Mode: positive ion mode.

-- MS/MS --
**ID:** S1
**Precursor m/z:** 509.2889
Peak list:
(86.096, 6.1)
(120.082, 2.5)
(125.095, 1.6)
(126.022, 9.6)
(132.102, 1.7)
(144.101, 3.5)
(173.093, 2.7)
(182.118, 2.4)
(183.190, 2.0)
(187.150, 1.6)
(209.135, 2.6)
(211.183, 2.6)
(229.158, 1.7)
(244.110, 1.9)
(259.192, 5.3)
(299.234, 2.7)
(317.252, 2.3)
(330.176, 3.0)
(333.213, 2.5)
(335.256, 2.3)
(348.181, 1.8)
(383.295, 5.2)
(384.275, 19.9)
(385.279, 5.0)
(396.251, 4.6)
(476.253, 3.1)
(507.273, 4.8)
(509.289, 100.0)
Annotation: Fragments: 384.275 C21H38NO5+, 126.022 C2H8NO3S+, 86.096 C5H12N+. Likely formula C23H44N2O8S ([M+H]+, ion C23H45N2O8S+). Elutes at 4.0 min.
Chance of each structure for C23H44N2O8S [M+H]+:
C[N+](C)(C)CC(CC(=O)[O-])OC(=O)CCCCCCCCCCCCC(=O)NCCS(=O)(=O)O (in silico) 0.21
something else 0.79

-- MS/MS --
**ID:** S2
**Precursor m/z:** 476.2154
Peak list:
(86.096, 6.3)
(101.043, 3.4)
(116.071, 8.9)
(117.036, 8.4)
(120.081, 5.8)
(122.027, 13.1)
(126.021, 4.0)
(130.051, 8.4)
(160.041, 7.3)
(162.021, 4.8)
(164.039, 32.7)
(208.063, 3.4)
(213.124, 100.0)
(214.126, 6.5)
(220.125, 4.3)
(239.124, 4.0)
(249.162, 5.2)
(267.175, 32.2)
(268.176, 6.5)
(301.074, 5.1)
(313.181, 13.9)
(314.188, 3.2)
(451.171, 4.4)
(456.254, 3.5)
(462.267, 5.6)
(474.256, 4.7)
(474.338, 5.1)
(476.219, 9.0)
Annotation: Fragments with one fitting formula: 120.081 C8H10N+, 116.071 C5H10NO2+, 86.096 C5H12N+. No confident formula. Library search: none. Elutes at 4.1 min.

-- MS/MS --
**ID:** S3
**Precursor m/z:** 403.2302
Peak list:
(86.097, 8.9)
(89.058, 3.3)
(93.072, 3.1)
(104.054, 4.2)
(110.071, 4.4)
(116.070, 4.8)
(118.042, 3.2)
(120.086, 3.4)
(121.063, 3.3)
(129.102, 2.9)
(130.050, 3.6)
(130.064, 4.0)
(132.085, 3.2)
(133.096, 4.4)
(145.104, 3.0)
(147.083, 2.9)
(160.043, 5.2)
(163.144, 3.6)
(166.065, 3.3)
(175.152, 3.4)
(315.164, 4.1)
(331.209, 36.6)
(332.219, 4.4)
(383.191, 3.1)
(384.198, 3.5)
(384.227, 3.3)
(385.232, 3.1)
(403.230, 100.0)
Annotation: Fragments with one fitting formula: 133.096 C5H13N2O2+, 116.070 C5H10NO2+, 86.097 C5H12N+. Possible markers: 86.097 (leucine or isoleucine immonium). No confident formula. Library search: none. Elutes at 4.1 min.

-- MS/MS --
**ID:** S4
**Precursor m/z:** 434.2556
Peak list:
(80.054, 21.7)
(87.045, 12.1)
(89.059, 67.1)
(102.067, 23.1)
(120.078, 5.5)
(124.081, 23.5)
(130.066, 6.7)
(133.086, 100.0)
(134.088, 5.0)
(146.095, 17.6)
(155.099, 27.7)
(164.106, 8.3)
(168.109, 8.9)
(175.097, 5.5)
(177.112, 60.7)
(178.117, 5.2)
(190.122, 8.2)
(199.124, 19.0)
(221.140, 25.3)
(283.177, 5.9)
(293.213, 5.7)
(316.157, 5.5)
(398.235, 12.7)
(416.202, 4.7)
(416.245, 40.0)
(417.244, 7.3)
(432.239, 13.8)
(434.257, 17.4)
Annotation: Neutral losses: H2O to 416.245, 2 H2O to 398.235. Fragments with one fitting formula: 130.066 C9H8N+, 89.059 C4H9O2+, 87.045 C4H7O2+. Possible markers: 89.059 (polyethylene glycol unit). No confident formula. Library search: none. Elutes at 4.1 min.

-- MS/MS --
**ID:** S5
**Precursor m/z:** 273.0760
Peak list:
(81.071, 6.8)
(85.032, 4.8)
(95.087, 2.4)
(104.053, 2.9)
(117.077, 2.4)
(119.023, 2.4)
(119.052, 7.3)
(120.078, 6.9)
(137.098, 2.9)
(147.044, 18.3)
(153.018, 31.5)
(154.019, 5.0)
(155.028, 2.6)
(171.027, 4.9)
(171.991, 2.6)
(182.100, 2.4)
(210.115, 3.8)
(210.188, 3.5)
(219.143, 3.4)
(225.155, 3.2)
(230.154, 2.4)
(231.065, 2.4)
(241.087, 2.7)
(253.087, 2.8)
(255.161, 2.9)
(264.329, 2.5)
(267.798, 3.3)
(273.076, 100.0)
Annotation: Fragment formulas: 153.018 C7H5O4+, 147.044 C9H7O2+. Composition C15H13O5+; not identified further. Elutes at 4.2 min.

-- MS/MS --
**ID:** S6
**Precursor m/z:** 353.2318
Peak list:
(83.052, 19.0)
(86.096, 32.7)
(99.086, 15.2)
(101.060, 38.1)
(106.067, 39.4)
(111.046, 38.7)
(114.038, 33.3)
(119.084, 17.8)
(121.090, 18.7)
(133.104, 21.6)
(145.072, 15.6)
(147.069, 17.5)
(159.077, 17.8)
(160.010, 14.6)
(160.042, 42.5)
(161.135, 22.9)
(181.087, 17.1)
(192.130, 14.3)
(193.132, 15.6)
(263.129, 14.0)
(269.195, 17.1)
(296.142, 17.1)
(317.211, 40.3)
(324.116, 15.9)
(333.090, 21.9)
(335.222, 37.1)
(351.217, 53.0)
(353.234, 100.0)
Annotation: Neutral losses: H2O to 335.222, 2 H2O to 317.211. Fragments with one fitting formula: 86.096 C5H12N+. Possible markers: 86.096 (leucine or isoleucine immonium). No confident formula. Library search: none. Elutes at 4.2 min.

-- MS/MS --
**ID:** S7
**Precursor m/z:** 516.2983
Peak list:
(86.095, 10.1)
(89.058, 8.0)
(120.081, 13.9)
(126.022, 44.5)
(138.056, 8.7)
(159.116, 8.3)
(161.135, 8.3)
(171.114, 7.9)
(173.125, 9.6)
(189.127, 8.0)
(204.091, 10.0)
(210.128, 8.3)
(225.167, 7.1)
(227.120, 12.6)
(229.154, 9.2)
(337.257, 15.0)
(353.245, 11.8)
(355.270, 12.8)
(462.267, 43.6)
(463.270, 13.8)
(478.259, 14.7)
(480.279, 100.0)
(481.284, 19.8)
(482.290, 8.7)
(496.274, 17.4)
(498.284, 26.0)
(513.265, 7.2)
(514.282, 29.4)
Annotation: Neutral losses: H2O to 498.284, 2 H2O to 480.279, 3 H2O to 462.267. Assigned ions: 498.284 C26H44NO6S+, 480.279 C26H42NO5S+, 462.267 C26H40NO4S+, 126.022 C2H8NO3S+. [M+H]+ of C26H45NO7S; probably taurohyocholic acid, CC(CCC(=O)NCCS(=O)(=O)O)C1CCC2C3C(O)C(O)C4CC(O)CCC4(C)C3CCC12C or a near isomer. Elutes at 4.2 min.
Chance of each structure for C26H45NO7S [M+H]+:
taurohyocholic acid, CC(CCC(=O)NCCS(=O)(=O)O)C1CCC2C3C(O)C(O)C4CC(O)CCC4(C)C3CCC12C 0.23
CC(CCC(=O)NCCS(=O)(=O)O)C1CCC2C3CC(O)C4CC(O)CCC4(C)C3CC(O)C12C 0.05
CC(CCC(=O)NCCS(=O)(=O)O)C1CCC2C3(O)CCC4CC(O)CCC4(C)C3CC(O)C12C 0.03
something else 0.69

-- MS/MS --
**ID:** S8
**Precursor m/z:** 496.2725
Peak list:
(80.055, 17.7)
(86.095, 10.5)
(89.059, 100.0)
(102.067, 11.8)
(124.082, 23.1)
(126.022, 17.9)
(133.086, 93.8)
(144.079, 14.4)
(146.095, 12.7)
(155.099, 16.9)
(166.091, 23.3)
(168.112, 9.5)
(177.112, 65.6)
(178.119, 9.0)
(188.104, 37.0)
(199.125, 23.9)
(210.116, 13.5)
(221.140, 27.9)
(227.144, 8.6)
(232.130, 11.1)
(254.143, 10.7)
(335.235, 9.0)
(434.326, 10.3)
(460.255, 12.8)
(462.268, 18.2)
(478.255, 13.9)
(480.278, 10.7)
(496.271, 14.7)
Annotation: Composition C26H42NO6S+; not identified further. Likely class: Steroids and steroid derivatives. This scan alone may not settle the call. Elutes at 4.3 min.

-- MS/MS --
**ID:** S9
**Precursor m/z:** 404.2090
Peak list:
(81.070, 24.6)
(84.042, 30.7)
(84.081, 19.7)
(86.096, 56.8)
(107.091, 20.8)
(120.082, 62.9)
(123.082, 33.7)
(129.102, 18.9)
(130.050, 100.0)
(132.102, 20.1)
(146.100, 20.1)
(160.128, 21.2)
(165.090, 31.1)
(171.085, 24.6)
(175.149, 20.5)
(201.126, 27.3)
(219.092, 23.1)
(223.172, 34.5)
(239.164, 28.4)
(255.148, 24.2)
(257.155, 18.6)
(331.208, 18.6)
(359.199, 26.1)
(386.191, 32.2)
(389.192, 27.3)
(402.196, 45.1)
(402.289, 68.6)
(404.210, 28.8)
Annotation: Tentative composition C19H34NO6S+. This scan alone may not settle the call. Elutes at 4.3 min.

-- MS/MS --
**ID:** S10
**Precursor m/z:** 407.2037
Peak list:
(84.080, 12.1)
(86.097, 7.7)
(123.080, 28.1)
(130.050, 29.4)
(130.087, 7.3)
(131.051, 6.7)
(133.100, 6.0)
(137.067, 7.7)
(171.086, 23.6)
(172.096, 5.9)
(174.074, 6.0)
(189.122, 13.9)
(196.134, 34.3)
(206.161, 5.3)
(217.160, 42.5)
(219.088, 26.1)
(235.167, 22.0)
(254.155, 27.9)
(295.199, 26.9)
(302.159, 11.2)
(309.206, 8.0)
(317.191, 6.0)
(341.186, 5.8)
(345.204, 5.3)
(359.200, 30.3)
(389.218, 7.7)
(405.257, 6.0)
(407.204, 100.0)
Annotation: Neutral losses: CH4S to 359.200. Likely formula C18H34N2O4S2 ([M+H]+, ion C18H35N2O4S2+). This scan alone may not settle the call. Elutes at 4.4 min.
Chance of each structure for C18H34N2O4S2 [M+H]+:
CSCCC(CCCCC(=O)NCCCCC(NC(C)=O)C(=O)O)SC (in silico) 0.10
something else 0.90

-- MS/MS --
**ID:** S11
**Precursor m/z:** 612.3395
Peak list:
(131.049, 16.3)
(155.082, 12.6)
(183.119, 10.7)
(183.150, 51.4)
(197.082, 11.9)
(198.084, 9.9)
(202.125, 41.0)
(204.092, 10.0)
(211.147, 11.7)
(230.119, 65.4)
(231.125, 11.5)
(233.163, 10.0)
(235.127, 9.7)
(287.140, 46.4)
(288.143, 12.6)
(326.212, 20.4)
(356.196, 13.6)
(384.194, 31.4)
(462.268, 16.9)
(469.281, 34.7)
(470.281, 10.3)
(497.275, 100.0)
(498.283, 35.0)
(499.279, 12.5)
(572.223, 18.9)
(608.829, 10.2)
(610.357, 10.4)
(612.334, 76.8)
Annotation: Main product ions: 497.275 C27H37N4O5+, 384.194 C21H26N3O4+, 326.212 C21H28NO2+, 230.119 C14H16NO2+, 183.150 C10H19N2O+, 131.049 C9H7O+. Likely formula C32H45N5O7 ([M+H]+, ion C32H46N5O7+). Elutes at 4.4 min.

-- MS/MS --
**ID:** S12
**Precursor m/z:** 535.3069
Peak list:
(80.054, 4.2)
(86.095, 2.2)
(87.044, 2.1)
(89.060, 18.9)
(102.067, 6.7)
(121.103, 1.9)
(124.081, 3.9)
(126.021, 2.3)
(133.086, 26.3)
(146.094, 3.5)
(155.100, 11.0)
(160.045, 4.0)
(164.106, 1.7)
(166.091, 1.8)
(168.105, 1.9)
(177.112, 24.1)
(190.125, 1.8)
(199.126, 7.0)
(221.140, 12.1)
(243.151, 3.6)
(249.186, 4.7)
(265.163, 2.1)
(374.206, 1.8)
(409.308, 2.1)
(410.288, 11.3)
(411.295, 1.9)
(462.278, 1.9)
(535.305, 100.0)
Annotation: Likely formula C25H46N2O8S ([M+H]+, ion C25H47N2O8S+). This scan alone may not settle the call. Elutes at 4.5 min.
Chance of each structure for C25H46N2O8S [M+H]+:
C[N+](C)(C)CC(CC(=O)[O-])OC(=O)CCCCCCCC=CCCCCCC(=O)NCCS(=O)(=O)O (in silico) 0.15
something else 0.85

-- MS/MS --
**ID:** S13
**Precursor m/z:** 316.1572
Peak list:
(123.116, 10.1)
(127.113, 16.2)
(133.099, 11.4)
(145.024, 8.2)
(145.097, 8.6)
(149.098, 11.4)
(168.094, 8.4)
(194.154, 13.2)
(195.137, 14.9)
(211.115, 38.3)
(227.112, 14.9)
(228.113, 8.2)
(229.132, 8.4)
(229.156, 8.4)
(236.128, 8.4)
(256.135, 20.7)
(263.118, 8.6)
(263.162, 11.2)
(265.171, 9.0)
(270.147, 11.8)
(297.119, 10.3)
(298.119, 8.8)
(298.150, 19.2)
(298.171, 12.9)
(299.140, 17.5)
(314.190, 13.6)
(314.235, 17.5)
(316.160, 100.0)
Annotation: Neutral losses: C2H4O2 to 256.135. Ranked ion formulas (unconfirmed): C15H26NO4S+, score 0.23. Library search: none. Elutes at 4.5 min.

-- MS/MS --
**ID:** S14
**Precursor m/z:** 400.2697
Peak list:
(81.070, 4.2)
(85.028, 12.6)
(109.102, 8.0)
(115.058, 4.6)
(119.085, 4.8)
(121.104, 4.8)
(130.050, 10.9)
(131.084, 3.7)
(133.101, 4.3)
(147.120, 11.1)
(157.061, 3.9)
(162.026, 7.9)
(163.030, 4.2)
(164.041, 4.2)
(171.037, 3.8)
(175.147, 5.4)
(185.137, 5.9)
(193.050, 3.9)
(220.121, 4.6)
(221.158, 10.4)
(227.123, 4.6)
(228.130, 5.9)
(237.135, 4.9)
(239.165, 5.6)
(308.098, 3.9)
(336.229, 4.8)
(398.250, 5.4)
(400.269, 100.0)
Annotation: Main product ions: 239.165 C14H23O3+, 175.147 C13H19+, 130.050 C5H8NO3+, 119.085 C9H11+, 109.102 C8H13+, 85.028 C4H5O2+. Tentative composition C21H38NO6+. Elutes at 4.5 min.

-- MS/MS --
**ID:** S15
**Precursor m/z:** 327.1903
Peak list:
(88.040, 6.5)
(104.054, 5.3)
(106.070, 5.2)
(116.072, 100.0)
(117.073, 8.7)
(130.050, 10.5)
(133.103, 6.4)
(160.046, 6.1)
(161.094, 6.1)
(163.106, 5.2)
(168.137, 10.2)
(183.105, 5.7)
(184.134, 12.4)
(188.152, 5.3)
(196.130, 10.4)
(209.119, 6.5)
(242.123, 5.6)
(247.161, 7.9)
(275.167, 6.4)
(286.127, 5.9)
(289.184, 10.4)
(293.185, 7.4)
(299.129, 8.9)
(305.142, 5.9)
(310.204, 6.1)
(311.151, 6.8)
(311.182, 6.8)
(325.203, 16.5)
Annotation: Likely formula C16H26N2O5 ([M+H]+, ion C16H27N2O5+). This scan alone may not settle the call. Elutes at 4.6 min.

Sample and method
Sample origin: Mus musculus
MS platform: maXis
Preparation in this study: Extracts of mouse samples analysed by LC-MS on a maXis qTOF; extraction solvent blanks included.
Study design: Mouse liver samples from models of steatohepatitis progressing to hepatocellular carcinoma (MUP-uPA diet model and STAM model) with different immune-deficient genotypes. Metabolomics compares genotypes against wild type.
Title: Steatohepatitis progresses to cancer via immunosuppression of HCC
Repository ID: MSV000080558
